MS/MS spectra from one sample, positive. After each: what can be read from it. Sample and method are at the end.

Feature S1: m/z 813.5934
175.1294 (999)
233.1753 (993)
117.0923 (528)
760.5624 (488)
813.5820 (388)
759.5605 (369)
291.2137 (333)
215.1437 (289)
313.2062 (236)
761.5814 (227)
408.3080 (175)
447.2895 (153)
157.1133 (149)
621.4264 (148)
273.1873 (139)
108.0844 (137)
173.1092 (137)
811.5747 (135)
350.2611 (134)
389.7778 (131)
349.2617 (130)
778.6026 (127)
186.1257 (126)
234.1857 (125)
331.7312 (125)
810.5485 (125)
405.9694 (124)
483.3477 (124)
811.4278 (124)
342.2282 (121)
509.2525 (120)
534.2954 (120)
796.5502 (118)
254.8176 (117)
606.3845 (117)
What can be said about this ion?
Ion formula probably C42H85O14+. tR 19.5 min.
Fragment ions: 759.5605: C42H79O11+; 483.3477: C24H51O9+; 447.2895: C30H39O3+; 349.2617: C18H37O6+; 273.1873: C18H25O2+; 233.1753: C12H25O4+; 215.1437: C15H19O+; 117.0923: C6H13O2+

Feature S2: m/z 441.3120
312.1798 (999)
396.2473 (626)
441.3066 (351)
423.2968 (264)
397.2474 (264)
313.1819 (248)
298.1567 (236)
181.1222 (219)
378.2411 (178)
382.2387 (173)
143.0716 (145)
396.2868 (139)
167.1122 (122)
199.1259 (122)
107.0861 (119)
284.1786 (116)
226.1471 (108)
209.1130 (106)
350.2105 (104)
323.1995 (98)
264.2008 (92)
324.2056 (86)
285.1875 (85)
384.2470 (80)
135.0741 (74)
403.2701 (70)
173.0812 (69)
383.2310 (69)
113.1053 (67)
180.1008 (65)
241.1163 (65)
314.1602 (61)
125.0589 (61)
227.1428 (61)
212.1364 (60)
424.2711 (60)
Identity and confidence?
Neutral losses: CH3NO to 396.2868, C3H9N to 382.2387. Small ions: 107.0861 C8H11+. tR 20.4 min.

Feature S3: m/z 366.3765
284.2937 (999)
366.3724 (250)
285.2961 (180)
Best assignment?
Likely N-cyclohexyloctadecanamide, CCCCCCCCCCCCCCCCCC(=O)NC1CCCCC1 or a close isomer (C24H47NO, [M+H]+). Class: Fatty Acyls. tR 20.0 min.
Chance of each structure for C24H47NO [M+H]+: N-cyclohexyloctadecanamide, CCCCCCCCCCCCCCCCCC(=O)NC1CCCCC1: 0.78; something else: 0.22
Fragment ions: 366.3724: C24H48NO+ (precursor); 284.2937: C18H38NO+

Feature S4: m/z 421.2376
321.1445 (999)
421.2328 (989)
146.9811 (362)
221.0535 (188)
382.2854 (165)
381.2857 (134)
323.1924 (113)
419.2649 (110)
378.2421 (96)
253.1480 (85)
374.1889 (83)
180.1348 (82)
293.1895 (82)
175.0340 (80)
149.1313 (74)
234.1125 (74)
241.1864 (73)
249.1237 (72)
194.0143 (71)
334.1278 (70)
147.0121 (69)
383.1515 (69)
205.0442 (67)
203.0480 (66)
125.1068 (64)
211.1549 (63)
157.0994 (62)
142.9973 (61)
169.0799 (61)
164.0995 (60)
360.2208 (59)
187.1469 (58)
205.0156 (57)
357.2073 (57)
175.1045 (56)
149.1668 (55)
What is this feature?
Tentatively Tri(butoxyethyl)phosphate, CCCCOCCOP(=O)(OCCOCCCC)OCCOCCCC (C18H39O7P, [M+Na]+). tR 19.4 min.
Chance of each structure for C18H39O7P [M+Na]+: Tri(butoxyethyl)phosphate, CCCCOCCOP(=O)(OCCOCCCC)OCCOCCCC: 0.58; something else: 0.42
Fragment ions: 421.2328: C18H39NaO7P+ (precursor); 357.2073: C15H34O7P+; 321.1445: C12H27NaO6P+; 293.1895: C14H30O4P+; 146.9811: C2H5NaO4P+

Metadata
Acquired on: maXis
Study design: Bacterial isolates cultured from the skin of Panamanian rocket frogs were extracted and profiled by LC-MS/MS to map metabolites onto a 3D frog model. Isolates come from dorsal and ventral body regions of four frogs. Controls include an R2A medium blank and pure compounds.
Material: viscosin
Run type: standard
Study: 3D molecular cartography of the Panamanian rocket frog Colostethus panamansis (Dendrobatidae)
